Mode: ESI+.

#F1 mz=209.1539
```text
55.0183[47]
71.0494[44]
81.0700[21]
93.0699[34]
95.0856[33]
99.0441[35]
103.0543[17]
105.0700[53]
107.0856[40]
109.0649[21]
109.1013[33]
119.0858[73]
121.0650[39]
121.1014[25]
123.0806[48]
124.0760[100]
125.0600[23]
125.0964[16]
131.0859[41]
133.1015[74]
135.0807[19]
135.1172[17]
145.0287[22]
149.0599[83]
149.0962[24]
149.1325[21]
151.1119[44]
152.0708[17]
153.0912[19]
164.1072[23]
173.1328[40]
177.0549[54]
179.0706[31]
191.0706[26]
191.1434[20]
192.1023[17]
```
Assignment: Composition C13H21O2+; not identified further. Elutes at 3.0 min.
Assigned peaks: 55.0183 C3H3O+ (loss of C10H18O); 71.0494 C4H7O+ (loss of C9H14O); 81.0700 C6H9+ (loss of C7H12O2); 93.0699 C7H9+ (loss of C6H12O2); 95.0856 C7H11+ (loss of C6H10O2); 99.0441 C5H7O2+ (loss of C8H14); 103.0543 C8H7+ (loss of C5H14O2); 105.0700 C8H9+ (loss of C5H12O2); 107.0856 C8H11+ (loss of C5H10O2); 109.0649 C7H9O+ (loss of C6H12O); 109.1013 C8H13+ (loss of C5H8O2); 119.0858 C9H11+ (loss of C4H10O2); 121.0650 C8H9O+ (loss of C5H12O); 121.1014 C9H13+ (loss of C4H8O2); 123.0806 C8H11O+ (loss of C5H10O); 125.0600 C7H9O2+ (loss of C6H12); 125.0964 C8H13O+ (loss of C5H8O); 131.0859 C10H11+ (loss of C3H10O2); 133.1015 C10H13+ (loss of C3H8O2); 135.0807 C9H11O+ (loss of C4H10O); 135.1172 C10H15+ (loss of C3H6O2); 149.0962 C10H13O+ (loss of C3H8O); 149.1325 C11H17+ (loss of C2H4O2); 151.1119 C10H15O+ (loss of C3H6O); 153.0912 C9H13O2+ (loss of C4H8); 173.1328 C13H17+ (loss of 2 H2O); 191.1434 C13H19O+ (loss of H2O)

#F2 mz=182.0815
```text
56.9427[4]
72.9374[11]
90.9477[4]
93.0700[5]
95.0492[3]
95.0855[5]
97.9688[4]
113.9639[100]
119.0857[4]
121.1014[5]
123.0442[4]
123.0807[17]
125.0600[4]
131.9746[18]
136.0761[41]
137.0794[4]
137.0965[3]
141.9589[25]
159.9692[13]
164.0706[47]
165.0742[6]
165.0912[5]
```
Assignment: Ion C9H12NO3+, likely [M+H]+ of C9H11NO3; structure open. Some main peaks are unassigned, so the spectrum may be mixed. Elutes at 3.1 min.

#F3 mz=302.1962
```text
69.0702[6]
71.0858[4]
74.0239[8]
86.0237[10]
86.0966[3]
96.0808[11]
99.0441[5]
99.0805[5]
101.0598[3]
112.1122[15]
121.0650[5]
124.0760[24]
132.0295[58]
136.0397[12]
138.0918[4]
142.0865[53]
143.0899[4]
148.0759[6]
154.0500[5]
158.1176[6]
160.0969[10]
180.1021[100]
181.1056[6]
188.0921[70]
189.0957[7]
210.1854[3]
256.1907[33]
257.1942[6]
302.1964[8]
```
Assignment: Ion C15H28NO5+, likely [M+H]+ of C15H27NO5; structure open. Elutes at 3.2 min.
Assigned peaks: 69.0702 C5H9+; 71.0858 C5H11+; 74.0239 C2H4NO2+; 86.0237 C3H4NO2+; 96.0808 C6H10N+; 99.0441 C5H7O2+; 99.0805 C6H11O+; 112.1122 C7H14N+ (loss of C8H14O5); 121.0650 C8H9O+ (loss of C7H19NO4); 124.0760 C7H10NO+ (loss of C8H18O4); 132.0295 C4H6NO4+ (loss of C11H22O); 136.0397 C7H6NO2+ (loss of C8H22O3); 142.0865 C7H12NO2+ (loss of C8H16O3); 148.0759 C9H10NO+ (loss of C6H18O4); 154.0500 C7H8NO3+ (loss of C8H20O2); 158.1176 C8H16NO2+ (loss of C7H12O3); 160.0969 C7H14NO3+ (loss of C8H14O2); 188.0921 C8H14NO4+ (loss of C7H14O); 256.1907 C14H26NO3+ (loss of CH2O2); 302.1964 C15H28NO5+ precursor

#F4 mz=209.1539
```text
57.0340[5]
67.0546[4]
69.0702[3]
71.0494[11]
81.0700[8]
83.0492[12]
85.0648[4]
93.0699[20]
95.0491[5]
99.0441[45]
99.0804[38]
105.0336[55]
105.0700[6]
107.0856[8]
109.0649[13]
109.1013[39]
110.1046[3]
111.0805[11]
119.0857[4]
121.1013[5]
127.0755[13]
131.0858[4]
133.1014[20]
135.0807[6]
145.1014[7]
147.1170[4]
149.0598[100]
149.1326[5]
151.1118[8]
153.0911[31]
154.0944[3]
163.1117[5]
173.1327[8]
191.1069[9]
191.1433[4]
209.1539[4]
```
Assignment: Ion C13H21O2+, likely [M+H]+ of C13H20O2; structure open. Elutes at 3.3 min.
Assigned peaks: 57.0340 C3H5O+ (loss of C10H16O); 71.0494 C4H7O+ (loss of C9H14O); 81.0700 C6H9+ (loss of C7H12O2); 83.0492 C5H7O+ (loss of C8H14O); 93.0699 C7H9+ (loss of C6H12O2); 95.0491 C6H7O+ (loss of C7H14O); 99.0441 C5H7O2+ (loss of C8H14); 99.0804 C6H11O+ (loss of C7H10O); 105.0336 C7H5O+ (loss of C6H16O); 105.0700 C8H9+ (loss of C5H12O2); 107.0856 C8H11+ (loss of C5H10O2); 109.0649 C7H9O+ (loss of C6H12O); 109.1013 C8H13+ (loss of C5H8O2); 111.0805 C7H11O+ (loss of C6H10O); 121.1013 C9H13+ (loss of C4H8O2); 127.0755 C7H11O2+ (loss of C6H10); 131.0858 C10H11+ (loss of C3H10O2); 133.1014 C10H13+ (loss of C3H8O2); 135.0807 C9H11O+ (loss of C4H10O); 145.1014 C11H13+ (loss of C2H8O2); 147.1170 C11H15+ (loss of C2H6O2); 149.1326 C11H17+ (loss of C2H4O2); 151.1118 C10H15O+ (loss of C3H6O); 153.0911 C9H13O2+ (loss of C4H8); 163.1117 C11H15O+ (loss of C2H6O); 173.1327 C13H17+ (loss of 2 H2O); 209.1539 C13H21O2+ precursor

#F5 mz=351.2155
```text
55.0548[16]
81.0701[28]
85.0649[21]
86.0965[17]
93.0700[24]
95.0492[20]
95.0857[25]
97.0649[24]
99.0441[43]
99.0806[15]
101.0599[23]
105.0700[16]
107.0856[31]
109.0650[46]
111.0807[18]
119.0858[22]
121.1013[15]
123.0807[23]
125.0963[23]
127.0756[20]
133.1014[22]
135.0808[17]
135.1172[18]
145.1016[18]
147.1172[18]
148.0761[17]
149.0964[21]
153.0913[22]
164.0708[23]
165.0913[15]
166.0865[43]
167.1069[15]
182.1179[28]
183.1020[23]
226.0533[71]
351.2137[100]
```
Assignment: Small ions: 153.0913 C9H13O2+, 149.0964 C10H13O+, 147.1172 C11H15+, 145.1016 C11H13+, 135.1172 C10H15+, 135.0808 C9H11O+, 133.1014 C10H13+, 127.0756 C7H11O2+, 125.0963 C8H13O+, 123.0807 C8H11O+, 121.1013 C9H13+, 119.0858 C9H11+, 111.0807 C7H11O+, 109.0650 C7H9O+, 107.0856 C8H11+, 105.0700 C8H9+, 101.0599 C5H9O2+, 99.0806 C6H11O+, 99.0441 C5H7O2+, 97.0649 C6H9O+, 95.0857 C7H11+, 95.0492 C6H7O+, 93.0700 C7H9+, 86.0965 C5H12N+, 85.0649 C5H9O+, 81.0701 C6H9+, 55.0548 C4H7+. Often a marker: 86.0965 (leucine or isoleucine immonium); isomers are possible. Formula: undetermined. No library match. Elutes at 3.4 min.

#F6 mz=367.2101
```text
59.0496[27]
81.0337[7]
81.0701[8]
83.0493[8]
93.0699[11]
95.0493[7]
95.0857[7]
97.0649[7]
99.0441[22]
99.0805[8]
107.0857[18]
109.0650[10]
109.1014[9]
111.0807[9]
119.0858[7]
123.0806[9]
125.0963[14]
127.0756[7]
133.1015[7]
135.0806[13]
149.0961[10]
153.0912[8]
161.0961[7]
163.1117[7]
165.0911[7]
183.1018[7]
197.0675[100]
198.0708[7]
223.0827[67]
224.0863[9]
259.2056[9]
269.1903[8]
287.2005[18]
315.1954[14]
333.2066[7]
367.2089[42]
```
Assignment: Best ion formula, uncertain: C20H31O6+. This scan alone may not settle the call. Elutes at 3.4 min.

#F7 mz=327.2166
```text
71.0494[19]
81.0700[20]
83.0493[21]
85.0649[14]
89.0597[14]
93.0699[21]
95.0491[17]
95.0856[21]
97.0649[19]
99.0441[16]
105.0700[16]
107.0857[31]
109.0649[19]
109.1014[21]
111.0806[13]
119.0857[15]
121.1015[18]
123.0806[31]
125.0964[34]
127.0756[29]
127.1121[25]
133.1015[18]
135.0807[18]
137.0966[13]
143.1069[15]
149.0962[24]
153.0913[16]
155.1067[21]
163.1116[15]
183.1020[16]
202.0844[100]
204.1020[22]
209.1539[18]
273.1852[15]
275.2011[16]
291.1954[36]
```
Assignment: Best ion formula, uncertain: C18H31O5+. Elutes at 3.5 min.
Candidates for C18H30O5 [M+H]+, with the chance of each: Antibiotic A 121, C=CC(C)(C)C1(C)OC=CC1(C)CC(=O)C(O)C(OC)C(C)O: 15%; none of these: 85%
Assigned peaks: 71.0494 C4H7O+; 81.0700 C6H9+; 83.0493 C5H7O+; 85.0649 C5H9O+; 93.0699 C7H9+; 95.0491 C6H7O+; 95.0856 C7H11+; 97.0649 C6H9O+; 99.0441 C5H7O2+; 105.0700 C8H9+; 107.0857 C8H11+; 109.0649 C7H9O+; 109.1014 C8H13+; 111.0806 C7H11O+; 119.0857 C9H11+; 121.1015 C9H13+; 123.0806 C8H11O+; 125.0964 C8H13O+; 127.0756 C7H11O2+; 127.1121 C8H15O+; 133.1015 C10H13+ (loss of C8H18O5); 135.0807 C9H11O+ (loss of C9H20O4); 137.0966 C9H13O+ (loss of C9H18O4); 143.1069 C8H15O2+ (loss of C10H16O3); 149.0962 C10H13O+ (loss of C8H18O4); 153.0913 C9H13O2+ (loss of C9H18O3); 155.1067 C9H15O2+ (loss of C9H16O3); 163.1116 C11H15O+ (loss of C7H16O4); 183.1020 C10H15O3+ (loss of C8H16O2); 209.1539 C13H21O2+ (loss of C5H10O3); 273.1852 C18H25O2+ (loss of 3 H2O); 291.1954 C18H27O3+ (loss of 2 H2O)

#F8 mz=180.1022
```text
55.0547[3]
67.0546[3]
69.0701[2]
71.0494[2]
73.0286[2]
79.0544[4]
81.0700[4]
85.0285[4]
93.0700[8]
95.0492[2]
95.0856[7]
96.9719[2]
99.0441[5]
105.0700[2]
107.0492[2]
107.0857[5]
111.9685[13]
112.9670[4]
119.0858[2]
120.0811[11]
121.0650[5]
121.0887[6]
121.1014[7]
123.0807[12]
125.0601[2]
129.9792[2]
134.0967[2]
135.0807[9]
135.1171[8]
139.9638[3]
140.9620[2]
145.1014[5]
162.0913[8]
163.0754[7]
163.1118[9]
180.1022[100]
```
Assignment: Composition C10H14NO2+; not identified further. Elutes at 3.5 min.
Assigned peaks: 55.0547 C4H7+ (loss of C6H7NO2); 67.0546 C5H7+ (loss of C5H7NO2); 69.0701 C5H9+ (loss of C5H5NO2); 71.0494 C4H7O+ (loss of C6H7NO); 73.0286 C3H5O2+ (loss of C7H9N); 79.0544 C6H7+ (loss of C4H7NO2); 81.0700 C6H9+ (loss of C4H5NO2); 85.0285 C4H5O2+ (loss of C6H9N); 93.0700 C7H9+ (loss of C3H5NO2); 95.0492 C6H7O+ (loss of C4H7NO); 95.0856 C7H11+ (loss of C3H3NO2); 99.0441 C5H7O2+ (loss of C5H7N); 105.0700 C8H9+ (loss of C2H5NO2); 107.0492 C7H7O+ (loss of C3H7NO); 107.0857 C8H11+ (loss of C2H3NO2); 119.0858 C9H11+ (loss of CH3NO2); 120.0811 C8H10N+ (loss of C2H4O2); 121.0650 C8H9O+ (loss of C2H5NO); 121.0887 C8H11N+•; 121.1014 C9H13+ (loss of CHNO2); 123.0807 C8H11O+ (loss of C2H3NO); 125.0601 C7H9O2+ (loss of C3H5N); 134.0967 C9H12N+ (loss of CH2O2); 135.0807 C9H11O+ (loss of CH3NO); 162.0913 C10H12NO+ (loss of H2O); 163.0754 C10H11O2+ (loss of NH3); 180.1022 C10H14NO2+ precursor

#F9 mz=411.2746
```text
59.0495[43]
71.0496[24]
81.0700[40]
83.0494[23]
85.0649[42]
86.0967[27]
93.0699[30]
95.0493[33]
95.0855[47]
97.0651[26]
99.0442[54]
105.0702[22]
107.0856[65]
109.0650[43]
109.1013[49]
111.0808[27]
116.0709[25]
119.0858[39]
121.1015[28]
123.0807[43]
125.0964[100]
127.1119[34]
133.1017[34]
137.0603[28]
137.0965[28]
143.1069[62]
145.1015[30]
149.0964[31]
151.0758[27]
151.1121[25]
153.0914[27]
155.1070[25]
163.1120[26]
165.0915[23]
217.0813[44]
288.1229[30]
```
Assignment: Small ions: 165.0915 C10H13O2+, 163.1120 C11H15O+, 155.1070 C9H15O2+, 153.0914 C9H13O2+, 151.1121 C10H15O+, 151.0758 C9H11O2+, 149.0964 C10H13O+, 145.1015 C11H13+, 143.1069 C8H15O2+, 137.0965 C9H13O+, 137.0603 C8H9O2+, 133.1017 C10H13+, 127.1119 C8H15O+, 125.0964 C8H13O+, 123.0807 C8H11O+, 121.1015 C9H13+, 119.0858 C9H11+, 116.0709 C5H10NO2+, 111.0808 C7H11O+, 109.1013 C8H13+, 109.0650 C7H9O+, 107.0856 C8H11+, 105.0702 C8H9+, 99.0442 C5H7O2+, 97.0651 C6H9O+, 95.0855 C7H11+, 95.0493 C6H7O+, 93.0699 C7H9+, 86.0967 C5H12N+, 85.0649 C5H9O+, 83.0494 C5H7O+, 81.0700 C6H9+, 71.0496 C4H7O+, 59.0495 C3H7O+. Often a marker: 86.0967 (leucine or isoleucine immonium); isomers are possible. Formula: undetermined. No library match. Elutes at 3.6 min.

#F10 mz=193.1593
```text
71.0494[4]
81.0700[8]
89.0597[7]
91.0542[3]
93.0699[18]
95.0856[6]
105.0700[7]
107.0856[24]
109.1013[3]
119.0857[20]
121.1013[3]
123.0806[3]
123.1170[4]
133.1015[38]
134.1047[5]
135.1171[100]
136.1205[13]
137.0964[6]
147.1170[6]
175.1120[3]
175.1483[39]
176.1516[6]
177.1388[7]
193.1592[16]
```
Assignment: Ion C13H21O+, likely [M+H]+ of C13H20O; structure open. Elutes at 3.6 min.
Candidates for C13H20O [M+H]+, with the chance of each: Ionone, CC(=O)C=CC1C(C)=CCCC1(C)C: 10%; 1-(3-methyl-6-prop-1-en-2-ylcyclohex-2-en-1-yl)propan-2-one, C=C(C)C1CCC(C)=CC1CC(C)=O: 5%; pseudoionone, CC(=O)C=CC=C(C)CCC=C(C)C: 4%; none of these: 81%
Assigned peaks: 81.0700 C6H9+ (loss of C7H12O); 93.0699 C7H9+ (loss of C6H12O); 95.0856 C7H11+ (loss of C6H10O); 105.0700 C8H9+ (loss of C5H12O); 107.0856 C8H11+ (loss of C5H10O); 119.0857 C9H11+ (loss of C4H10O); 123.1170 C9H15+ (loss of C4H6O); 133.1015 C10H13+ (loss of C3H8O); 135.1171 C10H15+ (loss of C3H6O); 137.0964 C9H13O+ (loss of C4H8); 147.1170 C11H15+ (loss of C2H6O); 175.1483 C13H19+ (loss of H2O); 193.1592 C13H21O+ precursor

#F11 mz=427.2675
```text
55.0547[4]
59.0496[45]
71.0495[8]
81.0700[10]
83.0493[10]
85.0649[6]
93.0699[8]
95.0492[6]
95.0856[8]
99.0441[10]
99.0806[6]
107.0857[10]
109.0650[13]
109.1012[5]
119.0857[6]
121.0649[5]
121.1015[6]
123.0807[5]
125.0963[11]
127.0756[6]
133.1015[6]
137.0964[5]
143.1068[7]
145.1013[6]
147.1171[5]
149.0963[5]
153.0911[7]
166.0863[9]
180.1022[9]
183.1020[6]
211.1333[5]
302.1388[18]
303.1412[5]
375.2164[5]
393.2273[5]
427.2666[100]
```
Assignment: Likely the lipid MG 18:1;O3 (C21H40O7, [M+Na]+). Another ion of the same compound would help confirm this. Elutes at 3.7 min.
Assigned peaks: 55.0547 C4H7+; 59.0496 C3H7O+; 71.0495 C4H7O+; 81.0700 C6H9+; 83.0493 C5H7O+; 85.0649 C5H9O+; 93.0699 C7H9+; 95.0492 C6H7O+; 95.0856 C7H11+; 99.0441 C5H7O2+; 99.0806 C6H11O+; 107.0857 C8H11+; 109.0650 C7H9O+; 109.1012 C8H13+; 119.0857 C9H11+; 121.0649 C8H9O+; 121.1015 C9H13+; 123.0807 C8H11O+; 125.0963 C8H13O+; 127.0756 C7H11O2+; 133.1015 C10H13+; 137.0964 C9H13O+; 143.1068 C8H15O2+; 145.1013 C11H13+; 147.1171 C11H15+; 149.0963 C10H13O+; 153.0911 C9H13O2+; 183.1020 C10H15O3+; 211.1333 C12H19O3+; 427.2666 C21H40NaO7+ precursor

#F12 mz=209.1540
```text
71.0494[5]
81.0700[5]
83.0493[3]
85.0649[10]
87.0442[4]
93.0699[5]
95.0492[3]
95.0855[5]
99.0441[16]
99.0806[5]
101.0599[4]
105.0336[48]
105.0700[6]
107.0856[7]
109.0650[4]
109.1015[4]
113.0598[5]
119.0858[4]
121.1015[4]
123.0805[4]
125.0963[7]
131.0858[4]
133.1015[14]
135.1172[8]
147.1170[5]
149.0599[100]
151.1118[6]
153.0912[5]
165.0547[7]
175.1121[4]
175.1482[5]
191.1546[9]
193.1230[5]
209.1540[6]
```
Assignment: Ion C13H21O2+, likely [M+H]+ of C13H20O2; structure open. Some main peaks are unassigned, so the spectrum may be mixed. Elutes at 3.8 min.

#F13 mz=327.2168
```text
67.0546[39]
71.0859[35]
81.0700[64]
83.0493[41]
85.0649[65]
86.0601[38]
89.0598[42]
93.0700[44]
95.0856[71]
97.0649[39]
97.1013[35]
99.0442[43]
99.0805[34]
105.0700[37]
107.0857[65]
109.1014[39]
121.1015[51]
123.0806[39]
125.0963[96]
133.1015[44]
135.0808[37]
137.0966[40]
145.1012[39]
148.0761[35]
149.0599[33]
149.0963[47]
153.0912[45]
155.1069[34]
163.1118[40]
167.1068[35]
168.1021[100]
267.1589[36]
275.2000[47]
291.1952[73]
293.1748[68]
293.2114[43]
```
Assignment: Ion C18H31O5+, likely [M+H]+ of C18H30O5; structure open. Elutes at 3.8 min.
Assigned peaks: 67.0546 C5H7+; 71.0859 C5H11+; 81.0700 C6H9+; 83.0493 C5H7O+; 85.0649 C5H9O+; 93.0700 C7H9+; 95.0856 C7H11+; 97.0649 C6H9O+; 97.1013 C7H13+; 99.0442 C5H7O2+; 99.0805 C6H11O+; 105.0700 C8H9+; 107.0857 C8H11+; 109.1014 C8H13+; 121.1015 C9H13+; 123.0806 C8H11O+; 125.0963 C8H13O+; 133.1015 C10H13+ (loss of C8H18O5); 135.0808 C9H11O+ (loss of C9H20O4); 137.0966 C9H13O+ (loss of C9H18O4); 145.1012 C11H13+ (loss of C7H18O5); 149.0599 C9H9O2+ (loss of C9H22O3); 149.0963 C10H13O+ (loss of C8H18O4); 153.0912 C9H13O2+ (loss of C9H18O3); 155.1069 C9H15O2+ (loss of C9H16O3); 163.1118 C11H15O+ (loss of C7H16O4); 167.1068 C10H15O2+ (loss of C8H16O3); 267.1589 C15H23O4+ (loss of C3H8O); 291.1952 C18H27O3+ (loss of 2 H2O); 293.1748 C17H25O4+ (loss of CH6O)

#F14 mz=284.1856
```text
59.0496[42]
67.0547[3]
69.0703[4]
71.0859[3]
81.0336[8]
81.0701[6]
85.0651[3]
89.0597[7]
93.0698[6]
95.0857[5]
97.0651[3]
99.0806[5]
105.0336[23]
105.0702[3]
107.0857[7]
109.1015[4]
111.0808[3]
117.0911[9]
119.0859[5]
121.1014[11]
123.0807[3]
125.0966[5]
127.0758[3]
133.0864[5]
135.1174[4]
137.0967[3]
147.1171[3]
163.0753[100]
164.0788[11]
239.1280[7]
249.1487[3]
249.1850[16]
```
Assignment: Best ion formula, uncertain: C15H26NO4+. Some main peaks are unassigned, so the spectrum may be mixed. Elutes at 3.9 min.

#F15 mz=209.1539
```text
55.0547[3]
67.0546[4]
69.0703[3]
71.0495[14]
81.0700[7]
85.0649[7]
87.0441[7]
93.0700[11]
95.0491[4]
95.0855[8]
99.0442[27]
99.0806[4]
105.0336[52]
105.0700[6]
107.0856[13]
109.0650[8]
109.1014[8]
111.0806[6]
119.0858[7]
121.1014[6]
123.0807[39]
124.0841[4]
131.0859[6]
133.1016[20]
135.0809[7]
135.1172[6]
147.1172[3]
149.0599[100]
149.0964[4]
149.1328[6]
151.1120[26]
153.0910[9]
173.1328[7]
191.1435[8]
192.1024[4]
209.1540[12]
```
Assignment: Ion C13H21O2+, likely [M+H]+ of C13H20O2; structure open. Elutes at 4.0 min.
Candidates for C13H20O2 [M+H]+, with the chance of each: CC(=O)C=CC12OC1(C)CCCC2(C)C: 6%; CC1=CC(=O)CC(C)(C)C1C=CC(C)O: 6%; none of these: 88%
Assigned peaks: 71.0495 C4H7O+ (loss of C9H14O); 81.0700 C6H9+ (loss of C7H12O2); 85.0649 C5H9O+ (loss of C8H12O); 87.0441 C4H7O2+ (loss of C9H14); 93.0700 C7H9+ (loss of C6H12O2); 95.0855 C7H11+ (loss of C6H10O2); 99.0442 C5H7O2+ (loss of C8H14); 105.0336 C7H5O+ (loss of C6H16O); 105.0700 C8H9+ (loss of C5H12O2); 107.0856 C8H11+ (loss of C5H10O2); 109.0650 C7H9O+ (loss of C6H12O); 109.1014 C8H13+ (loss of C5H8O2); 111.0806 C7H11O+ (loss of C6H10O); 119.0858 C9H11+ (loss of C4H10O2); 121.1014 C9H13+ (loss of C4H8O2); 123.0807 C8H11O+ (loss of C5H10O); 131.0859 C10H11+ (loss of C3H10O2); 133.1016 C10H13+ (loss of C3H8O2); 135.0809 C9H11O+ (loss of C4H10O); 135.1172 C10H15+ (loss of C3H6O2); 149.0964 C10H13O+ (loss of C3H8O); 149.1328 C11H17+ (loss of C2H4O2); 151.1120 C10H15O+ (loss of C3H6O); 153.0910 C9H13O2+ (loss of C4H8); 173.1328 C13H17+ (loss of 2 H2O); 191.1435 C13H19O+ (loss of H2O); 209.1540 C13H21O2+ precursor

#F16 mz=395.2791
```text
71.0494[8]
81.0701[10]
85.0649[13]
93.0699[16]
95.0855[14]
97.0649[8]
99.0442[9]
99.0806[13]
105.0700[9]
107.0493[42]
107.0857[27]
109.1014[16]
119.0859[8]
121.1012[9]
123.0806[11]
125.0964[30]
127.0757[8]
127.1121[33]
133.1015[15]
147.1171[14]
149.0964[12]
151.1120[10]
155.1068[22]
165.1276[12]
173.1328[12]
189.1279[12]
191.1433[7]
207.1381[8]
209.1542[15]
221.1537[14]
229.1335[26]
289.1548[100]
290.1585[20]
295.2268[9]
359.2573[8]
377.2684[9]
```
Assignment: Best ion formula, uncertain: C23H39O5+. Elutes at 4.1 min.
Assigned peaks: 71.0494 C4H7O+; 81.0701 C6H9+; 85.0649 C5H9O+; 93.0699 C7H9+; 95.0855 C7H11+; 97.0649 C6H9O+; 99.0442 C5H7O2+; 99.0806 C6H11O+; 105.0700 C8H9+; 107.0493 C7H7O+; 107.0857 C8H11+; 109.1014 C8H13+; 119.0859 C9H11+; 121.1012 C9H13+; 123.0806 C8H11O+; 125.0964 C8H13O+; 127.0757 C7H11O2+; 127.1121 C8H15O+; 133.1015 C10H13+; 147.1171 C11H15+; 149.0964 C10H13O+; 151.1120 C10H15O+; 155.1068 C9H15O2+; 165.1276 C11H17O+; 173.1328 C13H17+; 189.1279 C13H17O+; 191.1433 C13H19O+; 207.1381 C13H19O2+ (loss of C10H20O3); 209.1542 C13H21O2+ (loss of C10H18O3); 221.1537 C14H21O2+ (loss of C9H18O3); 295.2268 C18H31O3+ (loss of C5H8O2); 359.2573 C23H35O3+ (loss of 2 H2O); 377.2684 C23H37O4+ (loss of H2O)

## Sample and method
Organism or sample type: Homo sapiens
Instrument: Q Exactive
Study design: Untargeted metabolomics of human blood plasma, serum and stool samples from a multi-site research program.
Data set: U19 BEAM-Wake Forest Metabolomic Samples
